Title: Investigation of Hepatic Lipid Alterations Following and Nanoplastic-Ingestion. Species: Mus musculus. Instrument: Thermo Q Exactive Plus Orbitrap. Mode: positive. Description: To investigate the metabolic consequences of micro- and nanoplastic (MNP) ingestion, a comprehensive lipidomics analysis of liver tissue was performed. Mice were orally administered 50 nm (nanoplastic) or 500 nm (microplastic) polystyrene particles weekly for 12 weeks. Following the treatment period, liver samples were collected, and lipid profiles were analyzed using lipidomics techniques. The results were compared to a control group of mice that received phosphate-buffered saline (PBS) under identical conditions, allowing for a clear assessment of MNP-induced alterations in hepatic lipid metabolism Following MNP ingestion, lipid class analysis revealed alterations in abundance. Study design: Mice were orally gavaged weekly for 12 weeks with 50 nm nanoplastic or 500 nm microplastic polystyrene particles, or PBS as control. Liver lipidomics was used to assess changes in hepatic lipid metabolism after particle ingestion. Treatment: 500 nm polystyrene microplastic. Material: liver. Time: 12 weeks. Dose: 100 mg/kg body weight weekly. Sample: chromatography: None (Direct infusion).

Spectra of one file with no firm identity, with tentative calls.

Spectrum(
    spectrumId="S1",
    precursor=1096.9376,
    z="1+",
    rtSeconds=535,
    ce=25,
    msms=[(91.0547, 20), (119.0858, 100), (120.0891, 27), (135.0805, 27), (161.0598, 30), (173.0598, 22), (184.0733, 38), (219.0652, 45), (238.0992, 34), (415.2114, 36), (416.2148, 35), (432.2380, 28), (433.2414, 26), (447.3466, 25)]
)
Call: Small ions: 91.0547 C7H7+.

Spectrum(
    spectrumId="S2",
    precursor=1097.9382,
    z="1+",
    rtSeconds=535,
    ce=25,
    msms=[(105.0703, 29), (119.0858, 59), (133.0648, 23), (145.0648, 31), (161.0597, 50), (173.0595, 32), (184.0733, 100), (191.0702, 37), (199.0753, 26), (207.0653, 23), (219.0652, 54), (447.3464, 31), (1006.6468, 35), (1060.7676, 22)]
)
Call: Small ions: 105.0703 C8H9+.

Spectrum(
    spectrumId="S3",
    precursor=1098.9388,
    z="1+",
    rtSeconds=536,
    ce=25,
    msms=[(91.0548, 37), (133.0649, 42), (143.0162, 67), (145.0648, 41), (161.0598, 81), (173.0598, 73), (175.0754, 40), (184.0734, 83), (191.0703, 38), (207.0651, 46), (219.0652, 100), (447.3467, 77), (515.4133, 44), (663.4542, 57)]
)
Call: Small ions: 91.0548 C7H7+.

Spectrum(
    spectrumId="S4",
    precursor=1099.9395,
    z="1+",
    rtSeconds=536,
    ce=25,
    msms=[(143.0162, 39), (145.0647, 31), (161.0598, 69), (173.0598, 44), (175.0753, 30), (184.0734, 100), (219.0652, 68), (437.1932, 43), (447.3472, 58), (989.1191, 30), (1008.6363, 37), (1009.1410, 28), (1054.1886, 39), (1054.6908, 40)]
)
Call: Unassigned.

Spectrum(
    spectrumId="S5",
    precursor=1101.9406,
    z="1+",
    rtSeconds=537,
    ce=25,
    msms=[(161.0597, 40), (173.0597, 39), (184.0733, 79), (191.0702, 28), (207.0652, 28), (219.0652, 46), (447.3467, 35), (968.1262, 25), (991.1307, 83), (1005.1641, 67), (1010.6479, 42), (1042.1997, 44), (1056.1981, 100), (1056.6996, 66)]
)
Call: No confident match or formula.

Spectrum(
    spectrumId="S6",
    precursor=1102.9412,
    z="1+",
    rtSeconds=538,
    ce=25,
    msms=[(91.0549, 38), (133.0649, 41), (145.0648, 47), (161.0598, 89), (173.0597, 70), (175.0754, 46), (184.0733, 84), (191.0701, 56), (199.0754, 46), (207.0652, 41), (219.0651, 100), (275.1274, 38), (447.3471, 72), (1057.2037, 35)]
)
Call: Small ions: 91.0549 C7H7+.

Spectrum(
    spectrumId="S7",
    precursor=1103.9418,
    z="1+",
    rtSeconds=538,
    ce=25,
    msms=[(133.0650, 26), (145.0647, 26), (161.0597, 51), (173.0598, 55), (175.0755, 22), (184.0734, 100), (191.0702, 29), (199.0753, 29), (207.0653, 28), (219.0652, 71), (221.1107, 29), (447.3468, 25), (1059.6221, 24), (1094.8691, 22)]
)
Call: No annotation.

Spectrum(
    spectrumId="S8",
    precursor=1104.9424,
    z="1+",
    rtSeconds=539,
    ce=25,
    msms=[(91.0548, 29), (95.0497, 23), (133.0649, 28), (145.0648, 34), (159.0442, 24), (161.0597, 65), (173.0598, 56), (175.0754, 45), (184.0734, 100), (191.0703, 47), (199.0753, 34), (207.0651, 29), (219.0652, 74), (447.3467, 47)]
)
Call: Small ions: 95.0497 C6H7O+, 91.0548 C7H7+.

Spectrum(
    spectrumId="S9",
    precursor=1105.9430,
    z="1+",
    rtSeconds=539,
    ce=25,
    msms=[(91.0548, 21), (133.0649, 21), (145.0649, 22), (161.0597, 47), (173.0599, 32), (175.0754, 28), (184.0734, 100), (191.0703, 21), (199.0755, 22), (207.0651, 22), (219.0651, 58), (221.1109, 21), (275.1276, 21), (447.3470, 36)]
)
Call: Small ions: 91.0548 C7H7+.

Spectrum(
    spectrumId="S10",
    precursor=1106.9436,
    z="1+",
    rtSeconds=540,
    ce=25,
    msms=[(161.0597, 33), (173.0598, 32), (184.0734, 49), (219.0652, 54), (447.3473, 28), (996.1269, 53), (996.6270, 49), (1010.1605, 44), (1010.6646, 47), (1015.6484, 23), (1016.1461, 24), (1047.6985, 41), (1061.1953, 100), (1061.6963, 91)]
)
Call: Unassigned.

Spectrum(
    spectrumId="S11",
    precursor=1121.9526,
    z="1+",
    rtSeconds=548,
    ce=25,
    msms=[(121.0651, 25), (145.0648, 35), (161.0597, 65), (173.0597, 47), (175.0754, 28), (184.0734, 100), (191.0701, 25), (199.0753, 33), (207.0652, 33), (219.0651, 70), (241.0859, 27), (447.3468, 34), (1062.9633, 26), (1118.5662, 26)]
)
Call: Unassigned.

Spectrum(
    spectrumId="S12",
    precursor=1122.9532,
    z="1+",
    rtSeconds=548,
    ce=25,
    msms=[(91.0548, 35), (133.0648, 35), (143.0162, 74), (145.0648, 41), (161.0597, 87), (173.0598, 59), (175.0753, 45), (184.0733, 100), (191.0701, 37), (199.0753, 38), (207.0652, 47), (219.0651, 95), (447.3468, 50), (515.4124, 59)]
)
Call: Small ions: 91.0548 C7H7+.

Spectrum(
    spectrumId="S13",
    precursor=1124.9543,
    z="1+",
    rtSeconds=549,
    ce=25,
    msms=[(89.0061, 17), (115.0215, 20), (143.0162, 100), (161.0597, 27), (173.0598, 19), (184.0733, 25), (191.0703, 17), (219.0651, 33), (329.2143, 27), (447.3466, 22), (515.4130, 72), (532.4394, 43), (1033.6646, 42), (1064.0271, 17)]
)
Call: Unknown.

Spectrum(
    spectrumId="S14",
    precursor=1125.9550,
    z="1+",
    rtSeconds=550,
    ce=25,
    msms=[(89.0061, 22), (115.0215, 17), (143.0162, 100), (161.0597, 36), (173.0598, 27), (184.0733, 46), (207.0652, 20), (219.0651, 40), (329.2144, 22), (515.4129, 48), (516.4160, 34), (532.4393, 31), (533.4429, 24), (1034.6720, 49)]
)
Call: Unassigned.

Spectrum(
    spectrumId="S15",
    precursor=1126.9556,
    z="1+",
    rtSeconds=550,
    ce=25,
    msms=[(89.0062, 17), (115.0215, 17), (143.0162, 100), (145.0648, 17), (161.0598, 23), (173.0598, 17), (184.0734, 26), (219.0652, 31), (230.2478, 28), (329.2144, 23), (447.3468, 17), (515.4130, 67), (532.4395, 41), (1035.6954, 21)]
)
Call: Unassigned.

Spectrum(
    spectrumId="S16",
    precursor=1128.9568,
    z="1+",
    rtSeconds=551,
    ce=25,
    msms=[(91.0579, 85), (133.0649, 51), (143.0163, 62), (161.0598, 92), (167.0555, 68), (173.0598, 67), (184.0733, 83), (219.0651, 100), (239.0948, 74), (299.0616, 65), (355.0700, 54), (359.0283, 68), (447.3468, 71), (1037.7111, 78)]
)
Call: Not annotated.

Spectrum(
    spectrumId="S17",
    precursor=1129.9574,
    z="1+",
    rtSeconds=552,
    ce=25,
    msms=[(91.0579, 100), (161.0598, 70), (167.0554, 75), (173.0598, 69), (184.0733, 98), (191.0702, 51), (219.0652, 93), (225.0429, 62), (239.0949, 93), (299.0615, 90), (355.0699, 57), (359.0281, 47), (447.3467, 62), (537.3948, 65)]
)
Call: No confident match or formula.

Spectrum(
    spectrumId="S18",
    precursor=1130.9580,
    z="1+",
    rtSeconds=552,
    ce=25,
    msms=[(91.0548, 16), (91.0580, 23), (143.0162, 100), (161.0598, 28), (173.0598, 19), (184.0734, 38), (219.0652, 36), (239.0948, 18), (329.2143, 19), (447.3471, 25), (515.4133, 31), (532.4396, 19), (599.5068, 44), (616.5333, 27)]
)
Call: Small ions: 91.0548 C7H7+.

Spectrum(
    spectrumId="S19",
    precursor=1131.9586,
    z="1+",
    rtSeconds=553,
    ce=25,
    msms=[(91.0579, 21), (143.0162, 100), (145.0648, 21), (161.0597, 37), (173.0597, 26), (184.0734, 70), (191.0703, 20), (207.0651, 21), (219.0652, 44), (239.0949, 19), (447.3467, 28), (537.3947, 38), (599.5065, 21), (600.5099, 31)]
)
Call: Unassigned.

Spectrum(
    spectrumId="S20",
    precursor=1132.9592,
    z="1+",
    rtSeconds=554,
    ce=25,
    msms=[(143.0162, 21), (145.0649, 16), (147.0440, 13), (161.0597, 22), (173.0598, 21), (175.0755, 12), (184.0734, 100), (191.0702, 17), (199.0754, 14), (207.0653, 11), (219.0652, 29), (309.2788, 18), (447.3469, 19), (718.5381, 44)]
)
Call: No confident match or formula.

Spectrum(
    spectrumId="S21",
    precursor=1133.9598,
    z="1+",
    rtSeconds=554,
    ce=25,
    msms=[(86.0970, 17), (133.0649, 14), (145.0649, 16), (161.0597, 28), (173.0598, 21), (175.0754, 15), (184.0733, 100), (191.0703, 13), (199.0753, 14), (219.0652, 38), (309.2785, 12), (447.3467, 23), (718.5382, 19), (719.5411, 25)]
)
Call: Small ions: 86.0970 C5H12N+.

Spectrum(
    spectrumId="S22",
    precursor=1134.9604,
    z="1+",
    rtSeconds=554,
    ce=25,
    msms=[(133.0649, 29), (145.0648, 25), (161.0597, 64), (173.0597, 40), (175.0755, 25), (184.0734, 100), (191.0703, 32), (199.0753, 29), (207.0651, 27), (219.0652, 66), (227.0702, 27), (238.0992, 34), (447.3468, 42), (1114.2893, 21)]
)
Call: Unknown.

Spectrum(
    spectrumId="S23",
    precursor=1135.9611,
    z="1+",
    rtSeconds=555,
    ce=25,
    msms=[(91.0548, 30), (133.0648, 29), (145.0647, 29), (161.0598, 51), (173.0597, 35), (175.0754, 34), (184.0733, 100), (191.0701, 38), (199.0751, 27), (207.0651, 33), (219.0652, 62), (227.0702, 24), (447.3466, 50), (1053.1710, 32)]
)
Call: Small ions: 91.0548 C7H7+.

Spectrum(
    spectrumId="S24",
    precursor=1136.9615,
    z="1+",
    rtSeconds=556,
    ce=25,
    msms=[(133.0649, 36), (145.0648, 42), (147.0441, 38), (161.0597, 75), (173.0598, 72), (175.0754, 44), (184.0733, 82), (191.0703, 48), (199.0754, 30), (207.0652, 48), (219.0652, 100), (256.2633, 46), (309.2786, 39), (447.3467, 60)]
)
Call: Not annotated.

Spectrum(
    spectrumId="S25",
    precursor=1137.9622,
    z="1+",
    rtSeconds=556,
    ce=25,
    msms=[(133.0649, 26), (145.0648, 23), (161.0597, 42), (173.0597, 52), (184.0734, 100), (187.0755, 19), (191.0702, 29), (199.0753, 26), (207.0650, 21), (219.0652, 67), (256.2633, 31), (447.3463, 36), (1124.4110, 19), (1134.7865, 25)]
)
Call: Unassigned.

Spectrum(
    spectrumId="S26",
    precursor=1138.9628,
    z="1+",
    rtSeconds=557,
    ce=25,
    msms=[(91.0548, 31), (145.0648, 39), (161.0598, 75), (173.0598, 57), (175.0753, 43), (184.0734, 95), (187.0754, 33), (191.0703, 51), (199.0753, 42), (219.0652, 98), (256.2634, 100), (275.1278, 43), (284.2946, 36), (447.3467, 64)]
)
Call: Small ions: 91.0548 C7H7+.

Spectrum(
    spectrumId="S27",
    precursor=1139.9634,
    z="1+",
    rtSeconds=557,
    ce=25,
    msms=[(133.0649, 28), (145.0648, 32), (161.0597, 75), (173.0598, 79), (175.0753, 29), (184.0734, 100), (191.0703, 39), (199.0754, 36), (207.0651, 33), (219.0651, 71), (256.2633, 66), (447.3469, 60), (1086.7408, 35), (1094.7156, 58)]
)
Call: Unassigned.

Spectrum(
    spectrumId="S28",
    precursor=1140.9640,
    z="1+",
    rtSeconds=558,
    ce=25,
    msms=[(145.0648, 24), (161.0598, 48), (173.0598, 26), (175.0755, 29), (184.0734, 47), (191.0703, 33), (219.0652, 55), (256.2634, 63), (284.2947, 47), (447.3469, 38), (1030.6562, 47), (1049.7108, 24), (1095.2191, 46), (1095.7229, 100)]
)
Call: No annotation.

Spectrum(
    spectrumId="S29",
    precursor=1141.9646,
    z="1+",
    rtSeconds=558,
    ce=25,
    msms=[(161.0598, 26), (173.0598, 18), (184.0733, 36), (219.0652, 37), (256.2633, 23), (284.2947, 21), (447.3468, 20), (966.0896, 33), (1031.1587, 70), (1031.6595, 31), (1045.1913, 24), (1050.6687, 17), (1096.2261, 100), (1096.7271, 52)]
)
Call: Unknown.
